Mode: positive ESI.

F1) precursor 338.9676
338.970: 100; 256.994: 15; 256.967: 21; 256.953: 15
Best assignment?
Likely inorganic or metal-containing ion. Estimated probability 0.65. Retention time: 19.0 min.

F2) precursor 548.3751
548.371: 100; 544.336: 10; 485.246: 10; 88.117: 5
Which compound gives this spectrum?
Ion formula probably C28H55NO7P+. This scan alone may not settle the call. Retention time: 3.0 min.

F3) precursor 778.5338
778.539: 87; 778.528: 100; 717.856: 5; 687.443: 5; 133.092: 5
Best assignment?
Ion formula probably C44H77NO8P+. This scan alone may not settle the call. Retention time: 6.8 min.

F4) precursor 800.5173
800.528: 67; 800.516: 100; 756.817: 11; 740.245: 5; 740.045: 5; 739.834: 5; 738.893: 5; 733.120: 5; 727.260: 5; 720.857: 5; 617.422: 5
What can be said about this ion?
Ion formula probably C44H76NNaO8P+. This ion alone may not settle the call. Retention time: 6.9 min.

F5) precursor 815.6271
815.630: 100 C45H88N2O8P+ (precursor); 754.743: 5; 184.099: 5; 184.074: 5 C5H15NO4P+
What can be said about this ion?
Ion formula probably C45H88N2O8P+. Retention time: 12.7 min.

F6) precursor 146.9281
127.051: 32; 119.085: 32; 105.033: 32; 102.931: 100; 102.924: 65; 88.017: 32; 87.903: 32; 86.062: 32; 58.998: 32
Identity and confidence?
Likely inorganic or metal-containing ion. Estimated probability 0.65. Retention time: 1.2 min.

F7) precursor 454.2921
454.298: 70 C21H45NO7P+ (precursor); 454.292: 85 C21H45NO7P+ (precursor); 436.288: 15; 313.275: 75 C19H37O3+; 313.270: 100; 313.265: 70; 59.060: 5
Best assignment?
Ion formula probably C21H45NO7P+. This ion alone may not settle the call. Estimated probability 0.53. Retention time: 2.8 min.

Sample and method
Species: Homo sapiens
Preparation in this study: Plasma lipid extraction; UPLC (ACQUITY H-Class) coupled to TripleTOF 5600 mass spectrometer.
Run details: material: plasma
Data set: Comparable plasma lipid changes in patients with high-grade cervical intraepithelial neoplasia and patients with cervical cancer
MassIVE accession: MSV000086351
